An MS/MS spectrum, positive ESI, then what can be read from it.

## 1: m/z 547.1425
m/z 225.086,1000 (C10H13N2O4+)|127.051,281|207.076,210 (C10H11N2O3+)|81.033,183 (C5H5O+)|128.055,162|226.089,145|159.066,136|161.060,125 (C10H9O2+)|213.119,116 (C5H17N4O5+)|86.060,115 (C4H8NO+)|310.101,115|155.080,113 (C7H11N2O2+)|147.108,111|193.011,111.
Annotation: Ion formula probably C20H28N4O12P+. Estimated probability 0.64. Retention time: 2.8 min.
Chance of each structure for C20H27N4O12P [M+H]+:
- Cc1cn(C2CC(O)C(COP(=O)(O)OC3CC(n4cc(C)c(=O)[nH]c4=O)OC3CO)O2)c(=O)[nH]c1=O, p=0.42
- Cc1cn(C2CC(O)C(COP(=O)(O)OCC3OC(n4cc(C)c(=O)[nH]c4=O)CC3O)O2)c(=O)[nH]c1=O, p=0.09
- not listed, p=0.49

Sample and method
Study organism: Homo sapiens
Mass spectrometer: maXis
Preparation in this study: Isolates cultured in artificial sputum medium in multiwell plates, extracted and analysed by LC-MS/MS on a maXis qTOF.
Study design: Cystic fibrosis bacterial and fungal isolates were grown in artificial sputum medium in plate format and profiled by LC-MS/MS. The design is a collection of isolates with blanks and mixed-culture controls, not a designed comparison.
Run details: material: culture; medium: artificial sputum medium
Dataset: CF Strains ASM Media
Tags: Cystic Fibrosis, isolates, pathogen
